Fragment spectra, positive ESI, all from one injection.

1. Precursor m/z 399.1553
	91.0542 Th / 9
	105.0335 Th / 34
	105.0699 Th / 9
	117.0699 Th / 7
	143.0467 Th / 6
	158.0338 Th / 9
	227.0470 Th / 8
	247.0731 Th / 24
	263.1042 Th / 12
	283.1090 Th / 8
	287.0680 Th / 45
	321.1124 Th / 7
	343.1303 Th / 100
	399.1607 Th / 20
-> Small ions: 117.0699 C9H9+, 105.0699 C8H9+, 91.0542 C7H7+. Tentative formulas, best first: C24H24NaO4+ (94% of fragment height). RT 809 s.

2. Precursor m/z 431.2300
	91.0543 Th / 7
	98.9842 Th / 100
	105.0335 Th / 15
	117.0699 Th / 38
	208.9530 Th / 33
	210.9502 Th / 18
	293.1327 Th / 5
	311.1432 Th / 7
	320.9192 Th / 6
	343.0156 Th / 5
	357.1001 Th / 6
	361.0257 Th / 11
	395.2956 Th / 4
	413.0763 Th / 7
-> Small ions: 117.0699 C9H9+, 91.0543 C7H7+. RT 810 s.

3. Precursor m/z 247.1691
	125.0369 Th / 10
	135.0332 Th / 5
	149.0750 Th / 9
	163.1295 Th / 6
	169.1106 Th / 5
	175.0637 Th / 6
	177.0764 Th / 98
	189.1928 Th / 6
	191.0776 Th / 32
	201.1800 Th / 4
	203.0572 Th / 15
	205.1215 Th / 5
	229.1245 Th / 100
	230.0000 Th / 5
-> The ion is C16H23O2+. A better scan would help confirm this. Some main peaks are unassigned, so the spectrum may be mixed. RT 813 s.

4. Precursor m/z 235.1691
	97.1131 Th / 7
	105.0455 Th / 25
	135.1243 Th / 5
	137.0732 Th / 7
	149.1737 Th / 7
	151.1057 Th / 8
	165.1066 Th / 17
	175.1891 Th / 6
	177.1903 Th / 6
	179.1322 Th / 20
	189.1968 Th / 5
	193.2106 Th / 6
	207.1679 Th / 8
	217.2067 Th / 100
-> The ion is C15H23O2+. A better scan would help confirm this. Some main peaks are unassigned, so the spectrum may be mixed. RT 819 s.

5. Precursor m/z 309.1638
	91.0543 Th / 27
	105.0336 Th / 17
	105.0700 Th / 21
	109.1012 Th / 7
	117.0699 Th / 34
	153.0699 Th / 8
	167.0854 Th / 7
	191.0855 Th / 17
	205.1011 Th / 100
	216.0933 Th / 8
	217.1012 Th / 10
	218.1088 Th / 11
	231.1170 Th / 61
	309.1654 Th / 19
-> Mass differences fit C6H6 to 231.1170. Tentative formulas, best first: C24H21+ (86% of fragment height). If C24H21+: fragment formulas: 231.1170 C18H15+, 217.1012 C17H13+, 205.1011 C16H13+, 191.0855 C15H11+, 167.0854 C13H11+, 153.0699 C12H9+, 117.0699 C9H9+, 109.1012 C8H13+, 105.0700 C8H9+, 91.0543 C7H7+. RT 827 s.

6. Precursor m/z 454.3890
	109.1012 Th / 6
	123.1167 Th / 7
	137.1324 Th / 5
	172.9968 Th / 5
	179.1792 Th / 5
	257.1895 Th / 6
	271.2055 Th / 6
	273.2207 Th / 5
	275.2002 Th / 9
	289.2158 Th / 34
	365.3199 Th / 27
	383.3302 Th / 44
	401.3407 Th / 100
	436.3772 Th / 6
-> Tentative composition C27H52NO4+. RT 828 s.
Assigned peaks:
m/z 109.1012 C8H13+
m/z 123.1167 C9H15+
m/z 137.1324 C10H17+
m/z 179.1792 C13H23+
m/z 365.3199 C27H41+ (H11NO4 lost)
m/z 383.3302 C27H43O+ (H9NO3 lost)
m/z 401.3407 C27H45O2+ (2 H2O + NH3 lost)
m/z 436.3772 C27H50NO3+ (H2O lost)

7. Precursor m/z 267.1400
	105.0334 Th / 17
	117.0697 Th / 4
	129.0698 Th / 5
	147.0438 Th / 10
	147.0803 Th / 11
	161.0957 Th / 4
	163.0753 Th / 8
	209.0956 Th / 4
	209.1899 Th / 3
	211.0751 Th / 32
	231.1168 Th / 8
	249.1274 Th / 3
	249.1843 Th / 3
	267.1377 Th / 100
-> Tentative composition C18H19O2+. RT 830 s.
Assigned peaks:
m/z 105.0334 C7H5O+
m/z 117.0697 C9H9+
m/z 129.0698 C10H9+
m/z 147.0438 C9H7O2+
m/z 147.0803 C10H11O+
m/z 161.0957 C11H13O+
m/z 163.0753 C10H11O2+
m/z 209.0956 C15H13O+ (C3H6O lost)
m/z 211.0751 C14H11O2+ (C4H8 lost)
m/z 231.1168 C18H15+ (2 H2O lost)
m/z 249.1274 C18H17O+ (H2O lost)
m/z 267.1377 C18H19O2+ precursor

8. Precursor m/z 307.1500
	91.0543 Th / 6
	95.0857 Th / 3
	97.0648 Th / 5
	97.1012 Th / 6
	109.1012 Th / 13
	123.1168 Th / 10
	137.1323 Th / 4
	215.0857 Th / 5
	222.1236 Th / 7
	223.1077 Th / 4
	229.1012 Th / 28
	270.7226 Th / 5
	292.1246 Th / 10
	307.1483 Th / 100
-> Tentative composition C24H19+. RT 835 s.

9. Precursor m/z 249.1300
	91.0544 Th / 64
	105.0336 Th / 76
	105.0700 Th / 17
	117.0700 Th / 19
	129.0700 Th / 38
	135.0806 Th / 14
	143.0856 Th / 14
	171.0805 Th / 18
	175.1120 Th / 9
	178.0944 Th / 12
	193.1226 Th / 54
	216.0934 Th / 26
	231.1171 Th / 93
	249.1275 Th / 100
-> C18H17O+; most likely C18H16O as [M+H]+. No structure assigned. RT 847 s.
Assigned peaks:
m/z 91.0544 C7H7+
m/z 105.0336 C7H5O+
m/z 105.0700 C8H9+
m/z 117.0700 C9H9+
m/z 129.0700 C10H9+
m/z 135.0806 C9H11O+
m/z 143.0856 C11H11+
m/z 171.0805 C12H11O+ (C6H6 lost)
m/z 216.0934 C17H12+•
m/z 231.1171 C18H15+ (H2O lost)
m/z 249.1275 C18H17O+ precursor

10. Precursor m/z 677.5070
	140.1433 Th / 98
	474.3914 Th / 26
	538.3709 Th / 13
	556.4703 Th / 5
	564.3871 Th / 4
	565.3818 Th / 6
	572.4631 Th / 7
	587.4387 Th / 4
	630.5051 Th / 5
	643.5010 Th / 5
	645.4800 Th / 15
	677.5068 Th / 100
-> Mass differences fit CH4O to 645.4800. Small ions: 140.1433 C9H18N+. RT 849 s.

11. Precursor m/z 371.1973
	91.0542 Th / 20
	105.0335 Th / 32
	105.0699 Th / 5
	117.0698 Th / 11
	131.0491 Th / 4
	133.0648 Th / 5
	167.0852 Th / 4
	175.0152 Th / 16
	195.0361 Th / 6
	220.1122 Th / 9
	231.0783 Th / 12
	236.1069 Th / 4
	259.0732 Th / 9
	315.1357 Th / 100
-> Mass differences fit C4H8 to 315.1357. Small ions: 117.0698 C9H9+, 91.0542 C7H7+. RT 863 s.

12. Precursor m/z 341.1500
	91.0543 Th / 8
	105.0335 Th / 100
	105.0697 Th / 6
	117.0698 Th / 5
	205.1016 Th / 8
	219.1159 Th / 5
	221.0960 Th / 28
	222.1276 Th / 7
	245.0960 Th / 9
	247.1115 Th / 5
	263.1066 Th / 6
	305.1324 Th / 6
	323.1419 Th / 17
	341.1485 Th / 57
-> Tentative formulas, best first: C19H21N2O4+ (86% of fragment height). Top candidate: [M+H]+ of C19H20N2O4. If C19H21N2O4+: assigned ions: 263.1066 C18H15O2+, 247.1115 C18H15O+, 245.0960 C18H13O+, 222.1276 C16H16N+, 221.0960 C16H13O+, 219.1159 C17H15+, 205.1016 C16H13+, 117.0698 C9H9+, 105.0697 C8H9+, 105.0335 C7H5O+, 91.0543 C7H7+. RT 868 s.

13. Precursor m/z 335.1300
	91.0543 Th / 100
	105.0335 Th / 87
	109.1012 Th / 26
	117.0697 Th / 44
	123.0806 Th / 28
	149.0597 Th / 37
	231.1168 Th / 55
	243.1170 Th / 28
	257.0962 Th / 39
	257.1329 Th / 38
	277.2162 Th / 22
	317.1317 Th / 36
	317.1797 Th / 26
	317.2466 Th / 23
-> Small ions: 123.0806 C8H11O+, 117.0697 C9H9+, 109.1012 C8H13+, 91.0543 C7H7+. RT 869 s.

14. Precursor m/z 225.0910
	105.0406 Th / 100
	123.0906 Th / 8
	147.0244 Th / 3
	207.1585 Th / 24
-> The ion is C15H13O2+. A better scan would help confirm this. Some main peaks are unassigned, so the spectrum may be mixed. RT 874 s.

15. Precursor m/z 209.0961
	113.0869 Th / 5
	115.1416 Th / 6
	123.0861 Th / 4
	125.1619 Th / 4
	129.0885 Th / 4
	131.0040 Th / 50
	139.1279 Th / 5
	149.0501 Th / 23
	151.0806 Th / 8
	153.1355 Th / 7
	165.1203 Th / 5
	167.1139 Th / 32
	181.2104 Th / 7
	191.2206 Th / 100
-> The ion is C15H13O+. A better scan would help confirm this. Some main peaks are unassigned, so the spectrum may be mixed. RT 876 s.

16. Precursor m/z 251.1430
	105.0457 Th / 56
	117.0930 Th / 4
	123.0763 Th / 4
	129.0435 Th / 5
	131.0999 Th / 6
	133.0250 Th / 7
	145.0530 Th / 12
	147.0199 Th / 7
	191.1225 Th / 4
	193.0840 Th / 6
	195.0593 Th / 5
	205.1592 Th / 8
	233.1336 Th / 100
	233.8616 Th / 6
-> The ion is C18H19O+. A better scan would help confirm this. RT 877 s.
Assigned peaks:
m/z 233.1336 C18H17+ (H2O lost)
Possible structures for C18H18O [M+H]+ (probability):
1,5-diphenylhex-1-en-3-one, CC(CC(=O)C=Cc1ccccc1)c1ccccc1 0.12
1-(7-bicyclo[4.2.0]octa-1,3,5-trienyl)-3-phenylbutan-2-one, CC(C(=O)CC1Cc2ccccc21)c1ccccc1 0.05
something else 0.83

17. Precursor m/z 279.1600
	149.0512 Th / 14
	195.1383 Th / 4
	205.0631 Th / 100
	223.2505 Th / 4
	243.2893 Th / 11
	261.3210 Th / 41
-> Tentative composition C16H23O4+. A better scan would help confirm this. Some main peaks are unassigned, so the spectrum may be mixed. RT 880 s.

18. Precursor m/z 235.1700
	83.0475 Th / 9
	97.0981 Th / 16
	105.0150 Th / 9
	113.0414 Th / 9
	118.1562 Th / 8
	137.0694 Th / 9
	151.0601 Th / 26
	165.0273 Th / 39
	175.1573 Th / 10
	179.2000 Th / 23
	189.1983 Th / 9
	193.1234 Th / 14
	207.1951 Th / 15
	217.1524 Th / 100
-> The ion is C15H23O2+. A better scan would help confirm this. Some main peaks are unassigned, so the spectrum may be mixed. RT 882 s.

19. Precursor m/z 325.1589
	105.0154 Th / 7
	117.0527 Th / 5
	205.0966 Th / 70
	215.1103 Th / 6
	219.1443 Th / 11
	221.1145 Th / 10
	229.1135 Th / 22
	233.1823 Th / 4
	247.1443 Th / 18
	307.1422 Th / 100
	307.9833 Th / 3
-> The ion is C24H21O+. A better scan would help confirm this. Some main peaks are unassigned, so the spectrum may be mixed. RT 887 s.

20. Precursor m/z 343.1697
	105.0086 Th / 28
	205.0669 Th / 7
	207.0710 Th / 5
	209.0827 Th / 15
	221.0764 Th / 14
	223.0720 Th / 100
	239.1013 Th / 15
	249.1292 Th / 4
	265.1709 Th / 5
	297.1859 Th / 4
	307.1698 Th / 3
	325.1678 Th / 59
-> Tentative composition C24H23O2+. A better scan would help confirm this. Some main peaks are unassigned, so the spectrum may be mixed. RT 888 s.

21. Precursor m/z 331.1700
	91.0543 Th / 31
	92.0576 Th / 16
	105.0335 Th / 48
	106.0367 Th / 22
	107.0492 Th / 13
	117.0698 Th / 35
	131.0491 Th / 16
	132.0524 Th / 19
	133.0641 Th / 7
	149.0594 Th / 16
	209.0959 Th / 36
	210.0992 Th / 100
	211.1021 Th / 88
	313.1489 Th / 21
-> Small ions: 117.0698 C9H9+, 91.0543 C7H7+. RT 888 s.

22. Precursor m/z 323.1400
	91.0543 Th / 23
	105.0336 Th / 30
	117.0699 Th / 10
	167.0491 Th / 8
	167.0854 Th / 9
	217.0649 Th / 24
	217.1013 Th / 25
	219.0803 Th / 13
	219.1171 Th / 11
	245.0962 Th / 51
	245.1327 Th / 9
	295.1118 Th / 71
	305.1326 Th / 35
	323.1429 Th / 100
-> Tentative composition C24H19O+. RT 889 s.
Assigned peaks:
m/z 91.0543 C7H7+
m/z 105.0336 C7H5O+
m/z 117.0699 C9H9+
m/z 167.0491 C12H7O+
m/z 167.0854 C13H11+
m/z 217.0649 C16H9O+
m/z 217.1013 C17H13+
m/z 219.0803 C16H11O+
m/z 219.1171 C17H15+
m/z 245.0962 C18H13O+ (C6H6 lost)
m/z 295.1118 C22H15O+ (C2H4 lost)
m/z 305.1326 C24H17+ (H2O lost)
m/z 323.1429 C24H19O+ precursor

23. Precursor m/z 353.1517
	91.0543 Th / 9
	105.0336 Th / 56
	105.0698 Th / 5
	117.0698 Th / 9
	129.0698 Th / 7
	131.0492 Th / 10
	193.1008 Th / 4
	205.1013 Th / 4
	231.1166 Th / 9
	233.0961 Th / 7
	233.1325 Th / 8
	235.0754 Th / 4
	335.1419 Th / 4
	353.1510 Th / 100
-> Tentative formulas, best first: C17H25N2O4S+ (97% of fragment height); C25H21O2+ (93% of fragment height). Top candidate: [M+H]+ of C17H24N2O4S. If C17H25N2O4S+: peaks explained: 335.1419 C17H23N2O3S+, 235.0754 C8H15N2O4S+, 233.1325 C10H21N2O2S+, 233.0961 C9H17N2O3S+, 231.1166 C10H19N2O2S+, 131.0492 C9H7O+, 129.0698 C10H9+, 117.0698 C9H9+, 105.0698 C8H9+, 105.0336 C7H5O+, 91.0543 C7H7+. RT 893 s.

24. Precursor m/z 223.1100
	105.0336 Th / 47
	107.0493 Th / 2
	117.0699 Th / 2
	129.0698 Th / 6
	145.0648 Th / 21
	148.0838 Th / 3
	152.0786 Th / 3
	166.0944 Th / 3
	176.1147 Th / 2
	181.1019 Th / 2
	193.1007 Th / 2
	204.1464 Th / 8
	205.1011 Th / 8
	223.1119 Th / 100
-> C16H15O+; most likely C16H14O as [M+H]+. No structure assigned. RT 899 s.
Assigned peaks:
m/z 105.0336 C7H5O+
m/z 107.0493 C7H7O+
m/z 117.0699 C9H9+
m/z 129.0698 C10H9+ (C6H6O lost)
m/z 145.0648 C10H9O+ (C6H6 lost)
m/z 181.1019 C14H13+ (C2H2O lost)
m/z 205.1011 C16H13+ (H2O lost)
m/z 223.1119 C16H15O+ precursor
Possible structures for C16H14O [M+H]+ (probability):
Dypnone, CC(=CC(=O)c1ccccc1)c1ccccc1 0.07
3-(4-methylphenyl)-1-phenylprop-2-en-1-one, Cc1ccc(C=CC(=O)c2ccccc2)cc1 0.07
3-cyclohepta-1,3,6-trien-1-yl-1-phenylprop-2-en-1-one, O=C(C=CC1=CC=CCC=C1)c1ccccc1 0.07
3-cyclohepta-1,4,6-trien-1-yl-1-phenylprop-2-en-1-one, O=C(C=CC1=CCC=CC=C1)c1ccccc1 0.03
something else 0.76

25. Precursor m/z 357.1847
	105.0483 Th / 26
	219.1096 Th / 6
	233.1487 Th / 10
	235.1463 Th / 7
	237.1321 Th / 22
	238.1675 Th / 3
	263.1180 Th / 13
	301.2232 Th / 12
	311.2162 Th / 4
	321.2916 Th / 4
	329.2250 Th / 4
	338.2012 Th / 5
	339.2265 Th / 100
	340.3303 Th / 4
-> Tentative composition C25H25O2+. A better scan would help confirm this. Some main peaks are unassigned, so the spectrum may be mixed. RT 907 s.

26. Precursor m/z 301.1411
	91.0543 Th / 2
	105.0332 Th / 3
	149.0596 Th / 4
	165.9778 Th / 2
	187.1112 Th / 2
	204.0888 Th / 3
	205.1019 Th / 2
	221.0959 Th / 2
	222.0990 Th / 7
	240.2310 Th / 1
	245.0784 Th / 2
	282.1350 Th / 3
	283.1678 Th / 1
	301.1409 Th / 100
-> Reads as calcium adduct ion (CaC10H26N2O4Na+). RT 913 s.

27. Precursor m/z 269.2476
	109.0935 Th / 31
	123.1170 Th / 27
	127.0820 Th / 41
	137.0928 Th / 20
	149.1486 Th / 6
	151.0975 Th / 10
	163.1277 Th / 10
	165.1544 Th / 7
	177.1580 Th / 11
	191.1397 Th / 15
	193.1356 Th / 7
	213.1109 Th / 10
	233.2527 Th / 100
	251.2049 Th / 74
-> The ion is C17H33O2+. A better scan would help confirm this. Some main peaks are unassigned, so the spectrum may be mixed. RT 914 s.

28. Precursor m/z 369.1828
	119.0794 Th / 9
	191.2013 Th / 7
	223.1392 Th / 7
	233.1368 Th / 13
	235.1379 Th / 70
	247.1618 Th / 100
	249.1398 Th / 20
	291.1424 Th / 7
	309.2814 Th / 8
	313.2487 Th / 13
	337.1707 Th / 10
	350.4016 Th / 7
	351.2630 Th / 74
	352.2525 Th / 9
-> Tentative composition C21H25N2O4+. A better scan would help confirm this. Some main peaks are unassigned, so the spectrum may be mixed. RT 918 s.

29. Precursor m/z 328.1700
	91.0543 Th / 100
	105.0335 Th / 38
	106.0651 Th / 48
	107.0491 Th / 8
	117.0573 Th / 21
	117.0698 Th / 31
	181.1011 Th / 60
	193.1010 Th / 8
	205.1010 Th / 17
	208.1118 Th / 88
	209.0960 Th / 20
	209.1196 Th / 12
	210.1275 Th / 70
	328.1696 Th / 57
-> Tentative composition C23H22NO+. RT 922 s.
Assigned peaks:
m/z 91.0543 C7H7+
m/z 105.0335 C7H5O+
m/z 106.0651 C7H8N+
m/z 107.0491 C7H7O+
m/z 117.0573 C8H7N+•
m/z 117.0698 C9H9+
m/z 181.1011 C14H13+
m/z 193.1010 C15H13+
m/z 205.1010 C16H13+
m/z 208.1118 C15H14N+
m/z 209.0960 C15H13O+
m/z 209.1196 C15H15N+•
m/z 210.1275 C15H16N+
m/z 328.1696 C23H22NO+ precursor

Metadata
Organism: Homo sapiens
Instrument: LTQ Orbitrap Velos
Method: lipidomics, positive mode, LC-MS/MS, LTQ Orbitrap Velos
Treatment: icMERS-CoV infection
Material: primary human airway epithelial cells
Time: 12 h
Extract: MPLEx chloroform/methanol, lipid phase
Data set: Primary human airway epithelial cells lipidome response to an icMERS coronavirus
